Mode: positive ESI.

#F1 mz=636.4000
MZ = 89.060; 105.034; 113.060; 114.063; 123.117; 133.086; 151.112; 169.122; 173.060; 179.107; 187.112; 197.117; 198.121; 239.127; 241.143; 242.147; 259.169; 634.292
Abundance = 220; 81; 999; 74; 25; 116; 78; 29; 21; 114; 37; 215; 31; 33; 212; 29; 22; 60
By mass alone: 113.060 C6H9O2+, 89.060 C4H9O2+. Retention time: 830 s.

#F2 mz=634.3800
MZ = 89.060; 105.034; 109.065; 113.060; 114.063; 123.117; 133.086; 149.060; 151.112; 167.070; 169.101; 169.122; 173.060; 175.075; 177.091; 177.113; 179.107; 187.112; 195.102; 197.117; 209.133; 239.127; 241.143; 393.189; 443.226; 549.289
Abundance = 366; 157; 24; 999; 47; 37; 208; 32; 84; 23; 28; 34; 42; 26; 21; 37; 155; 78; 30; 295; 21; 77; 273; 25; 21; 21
Candidate ion formulas, none certain: C31H56NO12+ 0.61. Assuming C31H56NO12+: assigned ions: 241.143 C13H21O4+, 239.127 C13H19O4+, 197.117 C11H17O3+, 187.112 C13H15O+, 179.107 C11H15O2+, 173.060 C11H9O2+, 151.112 C10H15O+, 113.060 C6H9O2+, 105.034 C7H5O+, 89.060 C4H9O2+. Retention time: 830 s.

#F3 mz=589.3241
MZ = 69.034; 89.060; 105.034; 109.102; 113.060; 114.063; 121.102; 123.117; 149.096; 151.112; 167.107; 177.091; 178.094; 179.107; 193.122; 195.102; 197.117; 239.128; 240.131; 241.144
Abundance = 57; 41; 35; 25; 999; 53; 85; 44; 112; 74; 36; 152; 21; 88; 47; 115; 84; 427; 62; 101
By mass alone: 121.102 C9H13+, 113.060 C6H9O2+, 69.034 C4H5O+. Candidate ion formulas, none certain: C29H49O12+ 0.38. Retention time: 826 s.

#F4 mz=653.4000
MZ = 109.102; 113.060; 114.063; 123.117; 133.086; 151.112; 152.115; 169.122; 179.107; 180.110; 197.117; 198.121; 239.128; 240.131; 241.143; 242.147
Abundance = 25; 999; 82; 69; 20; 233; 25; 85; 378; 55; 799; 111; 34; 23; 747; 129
By mass alone: 123.117 C9H15+, 113.060 C6H9O2+. Retention time: 823 s.

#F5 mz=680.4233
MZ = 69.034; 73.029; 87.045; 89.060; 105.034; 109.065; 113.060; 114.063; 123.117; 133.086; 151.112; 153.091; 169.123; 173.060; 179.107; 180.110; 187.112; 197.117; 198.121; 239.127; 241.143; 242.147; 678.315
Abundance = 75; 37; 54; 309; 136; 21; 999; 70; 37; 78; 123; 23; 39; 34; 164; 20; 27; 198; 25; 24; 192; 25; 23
Candidate ion formulas, none certain: C33H62NO13+ 0.56. Top candidate: [M+NH4]+ of C33H58O13. Assuming C33H62NO13+: fragments: 241.143 C13H21O4+, 197.117 C11H17O3+, 179.107 C11H15O2+, 151.112 C10H15O+, 113.060 C6H9O2+, 105.034 C7H5O+, 89.060 C4H9O2+, 87.045 C4H7O2+, 69.034 C4H5O+. Retention time: 824 s.

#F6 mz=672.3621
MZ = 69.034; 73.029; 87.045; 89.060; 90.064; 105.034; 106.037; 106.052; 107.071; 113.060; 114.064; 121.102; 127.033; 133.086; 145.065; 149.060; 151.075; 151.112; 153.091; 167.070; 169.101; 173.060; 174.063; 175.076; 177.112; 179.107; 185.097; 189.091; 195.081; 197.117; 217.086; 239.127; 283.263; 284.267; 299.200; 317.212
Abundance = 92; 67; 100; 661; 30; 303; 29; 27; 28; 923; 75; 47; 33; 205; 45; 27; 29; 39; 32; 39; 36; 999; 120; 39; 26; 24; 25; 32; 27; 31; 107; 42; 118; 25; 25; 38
By mass alone: 113.060 C6H9O2+, 89.060 C4H9O2+, 87.045 C4H7O2+, 73.029 C3H5O2+, 69.034 C4H5O+. Retention time: 830 s.

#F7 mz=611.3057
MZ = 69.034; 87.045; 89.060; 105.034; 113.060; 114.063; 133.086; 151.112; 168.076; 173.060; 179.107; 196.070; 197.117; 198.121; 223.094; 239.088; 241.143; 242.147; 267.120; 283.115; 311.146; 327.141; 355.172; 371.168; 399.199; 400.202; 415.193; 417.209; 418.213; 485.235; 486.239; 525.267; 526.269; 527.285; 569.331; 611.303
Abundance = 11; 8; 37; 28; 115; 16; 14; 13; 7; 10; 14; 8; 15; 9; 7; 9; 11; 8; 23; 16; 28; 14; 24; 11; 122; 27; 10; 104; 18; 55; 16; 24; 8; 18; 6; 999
By mass alone: 113.060 C6H9O2+, 89.060 C4H9O2+, 87.045 C4H7O2+, 69.034 C4H5O+. Retention time: 826 s.

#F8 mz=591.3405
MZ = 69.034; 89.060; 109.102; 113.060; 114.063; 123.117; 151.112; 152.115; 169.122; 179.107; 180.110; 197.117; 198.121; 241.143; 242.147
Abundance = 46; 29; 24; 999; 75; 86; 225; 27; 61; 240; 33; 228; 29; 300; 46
By mass alone: 123.117 C9H15+, 113.060 C6H9O2+. Retention time: 829 s.

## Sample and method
Organism: Theonella swinhoei
Mass spectrometer: Q Exactive
This injection: strain: yellow chemotype
Project: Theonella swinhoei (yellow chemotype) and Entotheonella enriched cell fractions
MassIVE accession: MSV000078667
